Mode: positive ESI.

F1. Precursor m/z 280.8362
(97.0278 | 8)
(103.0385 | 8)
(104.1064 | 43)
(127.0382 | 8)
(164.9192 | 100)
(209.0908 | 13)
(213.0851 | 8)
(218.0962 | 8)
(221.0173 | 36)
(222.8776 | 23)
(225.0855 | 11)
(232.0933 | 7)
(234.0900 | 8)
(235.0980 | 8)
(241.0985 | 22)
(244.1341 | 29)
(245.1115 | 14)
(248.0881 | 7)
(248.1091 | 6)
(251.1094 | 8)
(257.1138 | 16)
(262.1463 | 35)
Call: No confident formula. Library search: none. Observed at 0.6 min.

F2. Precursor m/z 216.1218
(70.0648 | 3) "C4H8N+"
(83.0487 | 4) "C5H7O+"
(100.0751 | 2) "C5H10NO+"
(110.0593 | 3) "C6H8NO+"
(111.0434 | 4) "C6H7O2+"
(113.0591 | 2) "C6H9O2+"
(125.0589 | 3) "C7H9O2+"
(128.0698 | 2) "C6H10NO2+"
(129.0539 | 5) "C6H9O3+"
(142.0856 | 5) "C7H12NO2+"
(152.0695 | 3) "C8H10NO2+"
(154.1218 | 10) "C9H16NO+"
(156.0644 | 3) "C7H10NO3+"
(156.1010 | 3) "C8H14NO2+"
(170.0803 | 4) "C8H12NO3+"
(170.1167 | 3) "C9H16NO2+"
(184.0952 | 2) "C9H14NO3+"
(189.0650 | 8)
(198.0749 | 10)
(198.1111 | 3) "C10H16NO3+"
(198.1476 | 8)
(216.1210 | 100) "C10H18NO4+ (precursor)"
Call: Composition C10H18NO4+; not identified further. Observed at 2.1 min.

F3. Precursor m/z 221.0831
(57.0335 | 5) "C3H5O+"
(71.0488 | 3)
(83.0486 | 3)
(85.0279 | 4)
(87.0436 | 17) "C4H7O2+"
(90.9761 | 4)
(97.0279 | 3)
(99.0436 | 9) "C5H7O2+"
(101.0228 | 37) "C4H5O3+"
(101.0593 | 3)
(111.0436 | 4)
(117.0539 | 7) "C5H9O3+"
(119.0332 | 20) "C4H7O4+"
(123.0797 | 5) "C8H11O+"
(131.0335 | 3)
(159.0643 | 100) "C7H11O4+"
(171.0831 | 3)
(175.0863 | 4)
(177.0115 | 5)
(197.9903 | 3)
(203.0805 | 14)
(203.1184 | 4)
Call: C9H17O4S+; most likely C9H17O4S as [M]+. No structure assigned. Observed at 0.7 min.
Candidates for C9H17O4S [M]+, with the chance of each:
  COC(=O)CC(=O)OCCC[S+](C)C (in silico) 0.12
  other 0.88

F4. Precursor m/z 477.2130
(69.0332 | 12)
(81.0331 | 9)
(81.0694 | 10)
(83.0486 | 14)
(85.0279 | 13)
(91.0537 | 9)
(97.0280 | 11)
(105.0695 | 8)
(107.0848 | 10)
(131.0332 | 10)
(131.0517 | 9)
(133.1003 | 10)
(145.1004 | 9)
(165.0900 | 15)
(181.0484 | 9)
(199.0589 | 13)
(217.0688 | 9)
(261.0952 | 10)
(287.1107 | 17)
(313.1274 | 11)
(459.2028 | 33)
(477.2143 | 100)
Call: Losses from the precursor: H2O to 459.2028. Small ions: 165.0900 C10H13O2+, 145.1004 C11H13+, 133.1003 C10H13+, 131.0332 C5H7O4+, 107.0848 C8H11+, 105.0695 C8H9+, 97.0280 C5H5O2+, 91.0537 C7H7+, 85.0279 C4H5O2+, 83.0486 C5H7O+, 81.0694 C6H9+, 81.0331 C5H5O+, 69.0332 C4H5O+. Commonly read as 91.0537 (benzyl or tropylium), though other structures fit. Tentative formulas, best first: C22H37O9S+, score 0.48. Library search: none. Observed at 1.0 min.

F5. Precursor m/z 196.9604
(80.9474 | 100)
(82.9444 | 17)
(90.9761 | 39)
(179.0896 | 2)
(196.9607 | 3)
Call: Reads as inorganic or metal-containing ion. Observed at 0.6 min.

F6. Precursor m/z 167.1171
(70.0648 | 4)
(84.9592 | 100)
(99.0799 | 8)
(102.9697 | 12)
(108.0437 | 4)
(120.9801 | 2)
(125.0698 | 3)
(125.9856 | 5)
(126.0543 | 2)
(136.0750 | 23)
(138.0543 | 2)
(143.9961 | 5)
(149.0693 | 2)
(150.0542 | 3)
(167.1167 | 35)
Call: Tentative composition C9H15N2O+. This spectrum alone may not be enough to confirm it. Some main peaks are unassigned, so the spectrum may be mixed. Observed at 1.3 min.

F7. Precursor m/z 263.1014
(83.0486 | 3) "C5H7O+"
(111.0438 | 1) "C6H7O2+"
(143.0843 | 1) "C11H11+"
(147.0546 | 1) "C8H7N2O+"
(148.0384 | 3) "C8H6NO2+"
(162.0751 | 1)
(176.0693 | 1) "C10H10NO2+"
(201.1016 | 1) "C12H13N2O+"
(203.0820 | 1)
(217.0962 | 1) "C12H13N2O2+"
(217.1332 | 2)
(218.1181 | 1)
(219.1127 | 1)
(219.1471 | 2)
(220.1436 | 2)
(227.0812 | 1)
(235.1080 | 1)
(245.0906 | 6) "C13H13N2O3+"
(245.1271 | 5)
(246.0721 | 1)
(246.1112 | 2)
(263.1012 | 100) "C13H15N2O4+ (precursor)"
Call: Tentative composition C13H15N2O4+. Possibly formed in the source. Observed at 1.6 min.

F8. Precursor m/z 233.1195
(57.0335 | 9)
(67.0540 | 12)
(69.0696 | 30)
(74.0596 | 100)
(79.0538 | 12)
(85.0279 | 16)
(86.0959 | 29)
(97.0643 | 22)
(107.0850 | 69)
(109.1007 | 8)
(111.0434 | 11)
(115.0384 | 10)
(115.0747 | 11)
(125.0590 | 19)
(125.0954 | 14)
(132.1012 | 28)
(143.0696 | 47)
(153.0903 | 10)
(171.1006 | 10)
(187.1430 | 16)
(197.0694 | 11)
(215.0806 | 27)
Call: Small ions: 171.1006 C9H15O3+, 143.0696 C7H11O3+, 125.0954 C8H13O+, 115.0747 C6H11O2+, 115.0384 C5H7O3+, 109.1007 C8H13+, 97.0643 C6H9O+, 85.0279 C4H5O2+, 69.0696 C5H9+, 67.0540 C5H7+, 57.0335 C3H5O+. No confident formula. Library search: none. Observed at 2.2 min.

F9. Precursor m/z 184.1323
(86.0595 | 10) "C4H8NO+"
(95.0850 | 13) "C7H11+"
(96.0802 | 9) "C6H10N+"
(97.0642 | 12) "C6H9O+"
(98.0595 | 10) "C5H8NO+"
(100.0751 | 8) "C5H10NO+"
(110.0595 | 6) "C6H8NO+"
(113.9631 | 6)
(117.9790 | 7)
(123.0797 | 40) "C8H11O+"
(124.0750 | 15) "C7H10NO+"
(125.0590 | 18) "C7H9O2+"
(126.0906 | 8) "C7H12NO+"
(128.0699 | 6) "C6H10NO2+"
(138.0906 | 10) "C8H12NO+"
(141.0902 | 10) "C8H13O2+"
(142.0855 | 15) "C7H12NO2+"
(153.0286 | 51)
(156.1009 | 11) "C8H14NO2+"
(166.0852 | 21)
(166.1217 | 36) "C10H16NO+"
(184.1320 | 100) "C10H18NO2+ (precursor)"
Call: Composition C10H18NO2+; not identified further. Observed at 1.5 min.

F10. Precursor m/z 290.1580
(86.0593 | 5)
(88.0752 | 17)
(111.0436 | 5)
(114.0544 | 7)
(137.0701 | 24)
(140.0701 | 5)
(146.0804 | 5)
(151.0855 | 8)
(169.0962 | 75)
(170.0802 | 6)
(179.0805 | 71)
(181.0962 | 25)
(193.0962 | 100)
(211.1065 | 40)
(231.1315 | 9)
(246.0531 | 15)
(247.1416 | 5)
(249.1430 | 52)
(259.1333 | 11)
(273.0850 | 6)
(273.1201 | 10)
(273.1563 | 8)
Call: Small ions: 170.0802 C8H12NO3+, 169.0962 C8H13N2O2+, 151.0855 C8H11N2O+, 137.0701 C7H9N2O+, 114.0544 C5H8NO2+, 88.0752 C4H10NO+. No confident formula. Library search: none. Observed at 1.3 min.

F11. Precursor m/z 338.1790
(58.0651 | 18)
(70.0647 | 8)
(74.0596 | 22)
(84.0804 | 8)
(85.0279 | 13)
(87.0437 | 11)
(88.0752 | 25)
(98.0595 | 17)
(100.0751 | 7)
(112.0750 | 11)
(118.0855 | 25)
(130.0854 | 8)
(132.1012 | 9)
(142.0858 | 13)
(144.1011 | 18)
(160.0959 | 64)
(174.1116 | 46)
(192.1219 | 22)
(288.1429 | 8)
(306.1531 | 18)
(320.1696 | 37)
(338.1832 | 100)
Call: Losses from the precursor: H2O to 320.1696, CH4O to 306.1531, C6H10O4 to 192.1219. Small ions: 174.1116 C8H16NO3+, 160.0959 C7H14NO3+, 144.1011 C7H14NO2+, 142.0858 C7H12NO2+, 132.1012 C6H14NO2+, 130.0854 C6H12NO2+, 118.0855 C5H12NO2+, 112.0750 C6H10NO+, 100.0751 C5H10NO+, 98.0595 C5H8NO+, 88.0752 C4H10NO+, 87.0437 C4H7O2+, 85.0279 C4H5O2+, 84.0804 C5H10N+, 74.0596 C3H8NO+, 70.0647 C4H8N+, 58.0651 C3H8N+. No confident formula. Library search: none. Observed at 0.7 min.

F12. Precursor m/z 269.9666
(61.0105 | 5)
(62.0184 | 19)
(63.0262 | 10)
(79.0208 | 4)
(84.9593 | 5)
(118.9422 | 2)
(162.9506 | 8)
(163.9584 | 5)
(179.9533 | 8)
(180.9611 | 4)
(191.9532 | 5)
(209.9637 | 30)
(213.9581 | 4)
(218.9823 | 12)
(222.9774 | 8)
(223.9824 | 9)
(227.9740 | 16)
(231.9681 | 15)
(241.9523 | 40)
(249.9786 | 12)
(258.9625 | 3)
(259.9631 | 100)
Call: Reads as inorganic or metal-containing ion. Observed at 0.6 min.

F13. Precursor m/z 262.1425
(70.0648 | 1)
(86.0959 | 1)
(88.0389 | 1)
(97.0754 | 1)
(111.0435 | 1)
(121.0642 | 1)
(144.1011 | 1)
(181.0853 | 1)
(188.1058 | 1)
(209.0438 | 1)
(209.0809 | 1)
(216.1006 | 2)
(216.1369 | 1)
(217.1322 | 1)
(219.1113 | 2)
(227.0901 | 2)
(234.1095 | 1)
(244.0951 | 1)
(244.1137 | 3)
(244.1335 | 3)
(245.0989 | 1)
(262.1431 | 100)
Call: C15H20NO3+; most likely C15H19NO3 as [M+H]+. No structure assigned. Observed at 2.3 min.

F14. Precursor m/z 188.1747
(58.0649 | 9) "C3H8N+"
(60.0808 | 30) "C3H10N+"
(69.0637 | 18)
(70.0648 | 20) "C4H8N+"
(72.0804 | 65) "C4H10N+"
(80.9473 | 9)
(82.9442 | 30)
(84.0439 | 16) "C4H6NO+"
(84.0801 | 7) "C5H10N+"
(85.0279 | 58)
(100.0752 | 49) "C5H10NO+"
(112.0388 | 9)
(112.1115 | 5) "C7H14N+"
(114.0904 | 28) "C6H12NO+"
(117.1014 | 6) "C5H13N2O+"
(128.0700 | 5)
(129.0651 | 88)
(130.0854 | 18)
(164.9962 | 6)
(170.0625 | 8)
(171.1482 | 69) "C9H19N2O+"
(188.1746 | 100) "C9H22N3O+ (precursor)"
Call: C9H22N3O+; most likely C9H21N3O as [M+H]+. No structure assigned. Observed at 0.6 min.
Candidates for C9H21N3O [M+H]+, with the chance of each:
  N1-Acetylspermidine, CC(=O)NCCCNCCCCN 0.17
  N8-Acetylspermidine, CC(=O)NCCCCNCCCN 0.07
  other 0.76

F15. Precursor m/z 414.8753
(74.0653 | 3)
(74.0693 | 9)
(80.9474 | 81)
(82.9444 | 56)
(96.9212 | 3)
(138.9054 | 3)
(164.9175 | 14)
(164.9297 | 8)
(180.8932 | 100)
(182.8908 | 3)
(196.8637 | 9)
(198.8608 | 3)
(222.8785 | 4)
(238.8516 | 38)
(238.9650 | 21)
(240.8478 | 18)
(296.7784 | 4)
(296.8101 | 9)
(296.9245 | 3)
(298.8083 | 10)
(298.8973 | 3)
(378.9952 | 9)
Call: Reads as inorganic or metal-containing ion. Observed at 0.6 min.

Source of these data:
Source given for the study: environmental samples
Preparation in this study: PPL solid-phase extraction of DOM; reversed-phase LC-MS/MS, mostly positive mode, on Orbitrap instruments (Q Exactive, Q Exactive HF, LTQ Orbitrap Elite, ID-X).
Sample metadata: material: algae extract 45% in marine DOM; extract: PPL solid-phase extraction; method: laboratory 30
Project: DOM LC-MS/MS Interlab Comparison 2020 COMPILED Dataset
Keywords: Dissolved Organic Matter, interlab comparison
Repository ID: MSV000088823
